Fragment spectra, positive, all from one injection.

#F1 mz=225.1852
dominant (above 50% of base peak): 149.1328 [C11H17+]. major (15-50%): 109.1017 [C8H13+], 175.0394, 207.0658. minor (4-15%): 69.0708 [C5H9+], 81.0707 [C6H9+], 85.0655 [C5H9O+], 93.0706 [C7H9+], 95.0862 [C7H11+], 107.0861 [C8H11+], 119.0860 [C9H11+], 121.1017 [C9H13+], 123.1173 [C9H15+], 133.1016, 147.0444, 147.1172 [C11H15+], 189.1644 [C14H21+], 207.1390.
ID: Likely formula C14H24O2 ([M+H]+, ion C14H25O2+). Estimated probability 0.81. Eluted at 813 s.

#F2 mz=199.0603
dominant (above 50% of base peak): 140.0471 [C7H8O3+•]. major (15-50%): 69.0708 [C5H9+], 95.0498 [C6H7O+], 105.0341 [C7H5O+], 111.1173, 121.0289 [C7H5O2+], 123.0445 [C7H7O2+], 155.0705 [C8H11O3+]. minor (4-15%): 81.0708 [C6H9+], 83.0863 [C6H11+], 93.0705 [C7H9+], 95.0862, 97.1017, 121.1018, 123.0808, 163.1487, 181.0501 [C9H9O4+], 181.1227.
ID: Likely Syringic acid, COc1cc(C(=O)O)cc(OC)c1O or a close isomer (C9H10O5, [M+H]+). Estimated probability 0.81. Eluted at 825 s.
Chance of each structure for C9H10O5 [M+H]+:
- Syringic acid, COc1cc(C(=O)O)cc(OC)c1O 46%
- 3-Hydroxy-4,5-dimethoxybenzoic acid, COc1cc(C(=O)O)cc(O)c1OC 10%
- not listed 44%

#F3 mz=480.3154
dominant (above 50% of base peak): 75.0271 [C3H7S+], 335.2377 [C24H31O+]. major (15-50%): 92.0535 [C3H10NS+], 227.1434 [C16H19O+], 317.2272 [C24H29+], 353.2484 [C24H33O2+], 426.2834 [C27H40NOS+], 444.2946 [C27H42NO2S+]. minor (4-15%): 174.0950 [C8H16NOS+], 199.1490 [C15H19+], 209.1332 [C16H17+], 225.1640 [C17H21+], 235.1490 [C18H19+], 253.1594 [C18H21O+], 270.1853 [C18H24NO+], 318.1904 [C19H28NOS+], 414.3019 [C26H40NO3+], 462.3056 [C27H44NO3S+].
ID: Tentatively CSCCNC(=O)CCC(C)C1CCC2C3C(=O)CC4CC(O)CCC4(C)C3CC(O)C12C or a related isomer (C27H45NO4S, [M+H]+). Estimated probability 0.52. Eluted at 837 s.
Chance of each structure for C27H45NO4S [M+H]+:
- CSCCNC(=O)CCC(C)C1CCC2C3C(=O)CC4CC(O)CCC4(C)C3CC(O)C12C 32%
- not listed 68%

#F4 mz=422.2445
dominant (above 50% of base peak): 130.0655 [C9H8N+], 168.1023 [C9H14NO2+], 405.2645. major (15-50%): 180.1023 [C10H14NO2+], 293.1867 [C16H25N2O3+], 341.2484. minor (4-15%): 93.0705 [C7H9+], 95.0863 [C7H11+], 275.1764 [C16H23N2O2+], 323.2369, 333.2218, 351.2325 [C24H31O2+], 369.2430 [C22H31N3O2+•], 387.2538. trace (below 4%): 121.1015, 145.1016, 305.2267, 359.2605.
ID: Likely formula C25H31N3O3 ([M+H]+, ion C25H32N3O3+). Estimated probability 0.73. Eluted at 841 s.

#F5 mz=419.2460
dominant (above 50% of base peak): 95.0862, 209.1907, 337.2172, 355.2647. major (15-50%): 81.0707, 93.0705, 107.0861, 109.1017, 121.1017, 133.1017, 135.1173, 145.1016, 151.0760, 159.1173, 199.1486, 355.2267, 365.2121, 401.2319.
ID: Small ions: 159.1173 C12H15+, 145.1016 C11H13+, 135.1173 C10H15+, 133.1017 C10H13+, 121.1017 C9H13+, 109.1017 C8H13+, 107.0861 C8H11+, 95.0862 C7H11+, 93.0705 C7H9+, 81.0707 C6H9+. Ranked ion formulas (unconfirmed): C24H36ClN2O2+, score 0.20. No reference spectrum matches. Eluted at 844 s.

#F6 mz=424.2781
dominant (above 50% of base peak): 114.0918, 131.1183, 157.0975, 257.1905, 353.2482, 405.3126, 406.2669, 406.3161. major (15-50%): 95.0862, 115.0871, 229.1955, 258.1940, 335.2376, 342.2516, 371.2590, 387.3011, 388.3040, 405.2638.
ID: Precursor loses HCl to 388.3040. Small ions: 115.0871 C5H11N2O+, 114.0918 C6H12NO+, 95.0862 C7H11+. Formula: undetermined. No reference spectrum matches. Eluted at 847 s.

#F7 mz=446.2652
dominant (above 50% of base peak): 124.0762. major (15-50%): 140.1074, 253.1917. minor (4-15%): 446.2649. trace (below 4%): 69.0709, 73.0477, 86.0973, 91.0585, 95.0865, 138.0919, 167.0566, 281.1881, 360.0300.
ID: Ranked ion formulas (unconfirmed): C24H36N3O5+, score 0.28. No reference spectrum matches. Eluted at 847 s.

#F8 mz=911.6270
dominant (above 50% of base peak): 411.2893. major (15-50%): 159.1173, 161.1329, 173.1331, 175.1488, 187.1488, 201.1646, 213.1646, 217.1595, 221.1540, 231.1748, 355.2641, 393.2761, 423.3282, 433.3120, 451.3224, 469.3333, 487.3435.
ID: Small ions: 173.1331 C13H17+, 161.1329 C12H17+, 159.1173 C12H15+. Formula: undetermined. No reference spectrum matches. Eluted at 853 s.

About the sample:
Organism or sample type: Mus musculus
Instrument: Q-Exactive
Study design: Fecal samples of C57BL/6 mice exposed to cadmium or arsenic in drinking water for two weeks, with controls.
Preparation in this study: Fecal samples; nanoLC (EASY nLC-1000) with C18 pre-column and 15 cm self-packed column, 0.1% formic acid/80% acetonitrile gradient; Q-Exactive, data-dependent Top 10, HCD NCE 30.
This injection: material: feces; method: nanoLC Q-Exactive positive DDA; strain: C57BL/6; time: 2 weeks exposure; medium: drinking water
Title: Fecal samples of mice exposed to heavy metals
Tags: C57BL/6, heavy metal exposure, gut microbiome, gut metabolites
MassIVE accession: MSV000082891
